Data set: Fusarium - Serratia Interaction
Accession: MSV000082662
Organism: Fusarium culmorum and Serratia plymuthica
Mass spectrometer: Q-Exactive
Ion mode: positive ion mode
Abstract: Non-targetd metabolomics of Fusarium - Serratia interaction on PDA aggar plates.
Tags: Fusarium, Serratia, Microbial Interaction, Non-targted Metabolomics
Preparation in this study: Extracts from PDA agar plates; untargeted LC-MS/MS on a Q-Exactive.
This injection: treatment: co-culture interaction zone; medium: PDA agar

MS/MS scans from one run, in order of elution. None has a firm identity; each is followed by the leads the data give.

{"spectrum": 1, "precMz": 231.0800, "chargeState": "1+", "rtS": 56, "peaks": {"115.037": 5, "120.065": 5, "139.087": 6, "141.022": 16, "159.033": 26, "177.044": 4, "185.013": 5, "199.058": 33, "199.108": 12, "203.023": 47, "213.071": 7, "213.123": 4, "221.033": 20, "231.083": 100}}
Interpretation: Losses from the precursor: H2O to 213.071. By mass alone: 120.065 C4H10NO3+. No formula scored well. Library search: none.

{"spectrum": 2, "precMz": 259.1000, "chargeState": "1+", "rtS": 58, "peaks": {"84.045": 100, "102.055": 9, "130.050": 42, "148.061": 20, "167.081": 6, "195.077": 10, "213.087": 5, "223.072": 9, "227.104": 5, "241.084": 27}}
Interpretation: By mass alone: 130.050 C5H8NO3+, 102.055 C4H8NO2+. No formula scored well. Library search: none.

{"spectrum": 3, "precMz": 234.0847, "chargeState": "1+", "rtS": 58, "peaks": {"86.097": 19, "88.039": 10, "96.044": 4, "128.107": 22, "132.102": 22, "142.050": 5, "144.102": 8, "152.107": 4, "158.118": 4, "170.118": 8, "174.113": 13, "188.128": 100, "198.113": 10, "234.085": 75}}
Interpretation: The ion is C9H13N3NaO3+. Another ion of the same compound would help confirm this. Much of the strong signal is not assigned to this ion.

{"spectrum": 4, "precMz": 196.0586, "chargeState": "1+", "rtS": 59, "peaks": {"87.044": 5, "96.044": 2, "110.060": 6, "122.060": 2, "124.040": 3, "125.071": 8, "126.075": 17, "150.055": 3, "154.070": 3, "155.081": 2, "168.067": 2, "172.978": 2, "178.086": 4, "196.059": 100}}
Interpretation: By mass alone: 87.044 C4H7O2+. No formula scored well. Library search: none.

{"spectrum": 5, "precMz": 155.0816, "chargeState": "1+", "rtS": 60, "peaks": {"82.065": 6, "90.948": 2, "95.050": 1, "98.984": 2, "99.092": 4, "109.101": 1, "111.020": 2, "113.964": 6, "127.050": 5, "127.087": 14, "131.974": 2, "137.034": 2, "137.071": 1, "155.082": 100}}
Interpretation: [M+H]+ of C7H10N2O2; probably Cyclo-prolylglycine, O=C1NCC(=O)N2CCCC12 or a near isomer. Likely class: Carboxylic acids and derivatives.
Assigned peaks: 82.065: C5H8N+ (C2H3NO2 lost); 95.050: C6H7O+ (CH4N2O lost); 99.092: C5H11N2+ (C2O2 lost); 127.050: C5H7N2O2+ (C2H4 lost); 127.087: C6H11N2O+ (CO lost); 137.071: C7H9N2O+ (H2O lost); 155.082: precursor
Chance of each structure for C7H10N2O2 [M+H]+: Cyclo-prolylglycine, O=C1NCC(=O)N2CCCC12 0.83; other 0.17

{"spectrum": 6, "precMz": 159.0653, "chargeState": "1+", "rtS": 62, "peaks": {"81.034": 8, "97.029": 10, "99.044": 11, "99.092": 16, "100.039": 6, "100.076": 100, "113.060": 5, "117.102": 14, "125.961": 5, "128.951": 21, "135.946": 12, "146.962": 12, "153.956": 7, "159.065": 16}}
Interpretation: Likely formula C7H10O4 ([M+H]+, ion C7H11O4+). Much of the strong signal is not assigned to this ion.

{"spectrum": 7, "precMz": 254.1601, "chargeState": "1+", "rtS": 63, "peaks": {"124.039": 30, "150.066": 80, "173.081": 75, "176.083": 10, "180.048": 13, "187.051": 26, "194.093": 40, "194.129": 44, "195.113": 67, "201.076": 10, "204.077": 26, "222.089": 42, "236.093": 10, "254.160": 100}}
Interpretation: Ion formula probably C11H20N5O2+. The call may need more than this one scan.
Assigned peaks: 124.039: C6H6NO2+; 150.066: C7H8N3O+; 176.083: C9H10N3O+ (C2H10N2O lost); 194.093: C9H12N3O2+ (C2H8N2 lost); 194.129: C10H16N3O+ (CH4N2O lost); 195.113: C10H15N2O2+ (CH5N3 lost); 254.160: precursor
Chance of each structure for C11H19N5O2 [M+H]+: Verpacamide A, NC(N)=NCCCC1NC(=O)C2CCCN2C1=O 0.35; other 0.65

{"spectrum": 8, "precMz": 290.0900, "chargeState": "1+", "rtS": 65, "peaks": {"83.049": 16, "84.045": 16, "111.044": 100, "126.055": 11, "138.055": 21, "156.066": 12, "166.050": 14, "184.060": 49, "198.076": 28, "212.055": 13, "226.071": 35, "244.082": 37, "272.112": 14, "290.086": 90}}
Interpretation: Ion formula probably C11H16NO8+.
Assigned peaks: 83.049: C5H7O+; 84.045: C4H6NO+; 111.044: C6H7O2+; 126.055: C6H8NO2+; 138.055: C7H8NO2+; 156.066: C7H10NO3+; 166.050: C8H8NO3+; 184.060: C8H10NO4+; 198.076: C9H12NO4+ (C2H4O4 lost); 212.055: C9H10NO5+ (C2H6O3 lost); 226.071: C10H12NO5+ (CH2O2 + H2O lost); 244.082: C10H14NO6+ (CH2O2 lost); 290.086: precursor

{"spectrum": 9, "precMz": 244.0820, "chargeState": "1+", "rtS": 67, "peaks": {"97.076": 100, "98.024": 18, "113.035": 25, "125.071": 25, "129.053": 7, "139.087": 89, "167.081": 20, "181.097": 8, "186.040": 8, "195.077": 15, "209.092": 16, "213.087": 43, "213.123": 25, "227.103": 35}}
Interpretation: Losses from the precursor: C6H10O4 to 98.024. By mass alone: 113.035 C4H5N2O2+, 98.024 C4H4NO2+, 97.076 C5H9N2+. No formula scored well. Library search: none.

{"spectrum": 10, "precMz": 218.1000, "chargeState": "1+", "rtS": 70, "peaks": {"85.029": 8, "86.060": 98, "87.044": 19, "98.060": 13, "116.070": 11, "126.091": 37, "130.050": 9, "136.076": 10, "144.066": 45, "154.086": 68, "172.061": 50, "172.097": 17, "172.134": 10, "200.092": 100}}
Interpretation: By mass alone: 144.066 C6H10NO3+. No formula scored well. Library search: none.

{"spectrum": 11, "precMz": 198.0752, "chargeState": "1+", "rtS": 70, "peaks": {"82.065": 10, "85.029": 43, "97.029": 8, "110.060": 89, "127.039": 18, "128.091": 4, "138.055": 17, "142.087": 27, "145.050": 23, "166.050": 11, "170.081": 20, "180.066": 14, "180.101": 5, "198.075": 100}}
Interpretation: Losses from the precursor: H2O to 180.066, CO to 170.081, CH4O to 166.050, C2H4O2 to 138.055. Ranked ion formulas (unconfirmed): C9H12NO4+, score 0.86. If right, neutral C9H11NO4, [M+H]+. If C9H12NO4+: assigned ions: 180.066 C9H10NO3+, 170.081 C8H12NO3+, 166.050 C8H8NO3+, 145.050 C6H9O4+, 142.087 C7H12NO2+, 138.055 C7H8NO2+, 127.039 C6H7O3+, 110.060 C6H8NO+, 97.029 C5H5O2+, 85.029 C4H5O2+, 82.065 C5H8N+. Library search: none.

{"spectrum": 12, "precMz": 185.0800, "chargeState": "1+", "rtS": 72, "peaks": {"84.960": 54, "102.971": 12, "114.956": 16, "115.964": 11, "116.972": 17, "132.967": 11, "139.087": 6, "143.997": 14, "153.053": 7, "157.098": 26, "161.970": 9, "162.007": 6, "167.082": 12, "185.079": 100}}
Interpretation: Likely inorganic or metal-containing ion. A better scan would help confirm this.

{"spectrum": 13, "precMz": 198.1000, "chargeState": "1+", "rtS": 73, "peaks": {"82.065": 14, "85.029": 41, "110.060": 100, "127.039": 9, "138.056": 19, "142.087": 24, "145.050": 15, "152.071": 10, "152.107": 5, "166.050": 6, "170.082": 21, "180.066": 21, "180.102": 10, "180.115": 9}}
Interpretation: By mass alone: 152.071 C8H10NO2+, 142.087 C7H12NO2+, 138.056 C7H8NO2+, 82.065 C5H8N+. No formula scored well. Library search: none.

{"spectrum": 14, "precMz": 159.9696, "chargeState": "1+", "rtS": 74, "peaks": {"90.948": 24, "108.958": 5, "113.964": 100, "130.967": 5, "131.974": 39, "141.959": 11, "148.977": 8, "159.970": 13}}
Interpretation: Likely inorganic or metal-containing ion.

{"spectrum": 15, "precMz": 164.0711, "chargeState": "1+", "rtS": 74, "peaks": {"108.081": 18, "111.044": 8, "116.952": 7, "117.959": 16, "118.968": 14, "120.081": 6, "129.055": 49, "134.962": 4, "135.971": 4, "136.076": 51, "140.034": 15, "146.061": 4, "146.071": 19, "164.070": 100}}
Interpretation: Ion formula probably C9H10NO2+.

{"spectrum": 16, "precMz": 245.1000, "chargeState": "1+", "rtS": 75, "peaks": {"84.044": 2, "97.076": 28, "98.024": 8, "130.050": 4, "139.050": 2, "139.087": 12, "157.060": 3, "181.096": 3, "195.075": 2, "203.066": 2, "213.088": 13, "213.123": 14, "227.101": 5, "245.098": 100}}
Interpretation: By mass alone: 139.050 C6H7N2O2+, 98.024 C4H4NO2+, 97.076 C5H9N2+, 84.044 C4H6NO+. No formula scored well. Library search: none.

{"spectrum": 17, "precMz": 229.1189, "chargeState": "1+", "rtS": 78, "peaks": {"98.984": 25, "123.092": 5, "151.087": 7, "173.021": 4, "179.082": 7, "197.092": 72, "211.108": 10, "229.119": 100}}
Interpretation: Likely formula C10H16N2O4 ([M+H]+, ion C10H17N2O4+).
Assigned peaks: 123.092: C7H11N2+; 151.087: C8H11N2O+ (C2H6O3 lost); 179.082: C9H11N2O2+ (CH6O2 lost); 197.092: C9H13N2O3+ (CH4O lost); 211.108: C10H15N2O3+ (H2O lost); 229.119: precursor

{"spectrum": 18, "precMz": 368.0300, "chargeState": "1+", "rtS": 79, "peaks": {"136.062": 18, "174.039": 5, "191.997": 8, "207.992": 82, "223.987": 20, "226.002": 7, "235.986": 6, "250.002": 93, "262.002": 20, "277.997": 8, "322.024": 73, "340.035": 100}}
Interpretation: Losses from the precursor: CO to 340.035, CH2O2 to 322.024. No formula scored well. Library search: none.

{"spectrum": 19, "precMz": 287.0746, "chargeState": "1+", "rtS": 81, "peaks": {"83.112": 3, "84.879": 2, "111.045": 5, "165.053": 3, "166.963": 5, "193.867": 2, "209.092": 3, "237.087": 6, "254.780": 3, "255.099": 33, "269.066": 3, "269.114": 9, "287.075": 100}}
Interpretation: Likely formula C10H16O8 ([M+Na]+, ion C10H16NaO8+).

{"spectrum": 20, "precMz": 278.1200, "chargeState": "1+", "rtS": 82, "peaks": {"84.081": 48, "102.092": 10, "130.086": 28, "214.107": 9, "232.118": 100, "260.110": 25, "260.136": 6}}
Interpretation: Losses from the precursor: H2O to 260.110. By mass alone: 84.081 C5H10N+. Possible markers: 84.081 (lysine or pipecolate immonium). No formula scored well. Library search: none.

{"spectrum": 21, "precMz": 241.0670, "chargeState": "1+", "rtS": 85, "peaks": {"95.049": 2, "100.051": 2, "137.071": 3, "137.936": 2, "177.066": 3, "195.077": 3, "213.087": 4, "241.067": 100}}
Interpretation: Ion formula probably C9H14NaO6+. A better scan would help confirm this.

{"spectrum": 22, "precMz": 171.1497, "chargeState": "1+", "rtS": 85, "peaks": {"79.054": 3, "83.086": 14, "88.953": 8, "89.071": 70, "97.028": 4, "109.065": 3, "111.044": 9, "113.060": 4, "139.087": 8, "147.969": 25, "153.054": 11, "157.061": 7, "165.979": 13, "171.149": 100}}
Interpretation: Ion formula probably C9H19N2O+.
Assigned peaks: 79.054: C6H7+ (C3H12N2O lost); 83.086: C6H11+ (C3H8N2O lost); 89.071: C3H9N2O+ (C6H10 lost); 171.149: precursor

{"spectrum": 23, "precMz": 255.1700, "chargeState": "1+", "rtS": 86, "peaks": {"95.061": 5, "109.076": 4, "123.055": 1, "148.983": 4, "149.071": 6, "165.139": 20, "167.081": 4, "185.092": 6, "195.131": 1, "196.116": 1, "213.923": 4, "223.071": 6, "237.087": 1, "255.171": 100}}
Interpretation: Ion formula probably C13H23N2O3+. Another ion of the same compound would help confirm this.
Assigned peaks: 95.061: C5H7N2+; 109.076: C6H9N2+; 123.055: C6H7N2O+; 165.139: C10H17N2+ (C3H6O3 lost); 167.081: C8H11N2O2+ (C5H12O lost); 185.092: C8H13N2O3+ (C5H10 lost); 255.171: precursor

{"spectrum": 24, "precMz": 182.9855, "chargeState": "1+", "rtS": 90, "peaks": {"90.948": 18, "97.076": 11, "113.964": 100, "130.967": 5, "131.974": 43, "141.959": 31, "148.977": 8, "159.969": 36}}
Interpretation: Likely inorganic or metal-containing ion.

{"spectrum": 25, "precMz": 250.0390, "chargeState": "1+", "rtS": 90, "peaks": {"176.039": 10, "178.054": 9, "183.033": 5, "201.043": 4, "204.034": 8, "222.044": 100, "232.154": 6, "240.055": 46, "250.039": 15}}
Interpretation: Probably not a sample metabolite as such: calcium adduct ion, CaC10H12NO4+.

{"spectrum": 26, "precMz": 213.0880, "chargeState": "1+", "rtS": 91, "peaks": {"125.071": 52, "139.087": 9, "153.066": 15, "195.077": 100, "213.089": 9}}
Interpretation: [M+H]+ of C9H12N2O4; a weak lead is O=C(O)CC1NC(=O)C2CCCN2C1=O or something close to it. Likely class: Carboxylic acids and derivatives.
Assigned peaks: 125.071: C6H9N2O+ (C3H4O3 lost); 139.087: C7H11N2O+ (C2H2O3 lost); 153.066: C7H9N2O2+ (C2H4O2 lost); 195.077: C9H11N2O3+ (H2O lost); 213.089: precursor
Chance of each structure for C9H12N2O4 [M+H]+: O=C(O)CC1NC(=O)C2CCCN2C1=O 0.57; other 0.43

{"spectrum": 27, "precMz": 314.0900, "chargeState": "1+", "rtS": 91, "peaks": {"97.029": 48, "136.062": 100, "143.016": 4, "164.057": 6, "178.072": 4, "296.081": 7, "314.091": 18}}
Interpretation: Ion formula probably C14H12N5O4+.
Assigned peaks: 97.029: C5H5O2+; 136.062: C5H6N5+; 164.057: C6H6N5O+; 178.072: C7H8N5O+; 314.091: precursor

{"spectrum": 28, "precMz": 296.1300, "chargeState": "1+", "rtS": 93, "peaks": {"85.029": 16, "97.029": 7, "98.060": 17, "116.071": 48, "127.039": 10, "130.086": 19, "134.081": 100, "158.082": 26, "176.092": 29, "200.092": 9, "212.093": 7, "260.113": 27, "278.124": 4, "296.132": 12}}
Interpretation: By mass alone: 134.081 C5H12NO3+, 116.071 C5H10NO2+, 98.060 C5H8NO+, 85.029 C4H5O2+. Ranked ion formulas (unconfirmed): C18H18NO3+, score 0.11. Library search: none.

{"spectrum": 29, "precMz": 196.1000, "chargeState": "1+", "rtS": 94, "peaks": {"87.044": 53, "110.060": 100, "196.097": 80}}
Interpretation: Ranked ion formulas (unconfirmed): C7H18NO3S+, score 0.42. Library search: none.
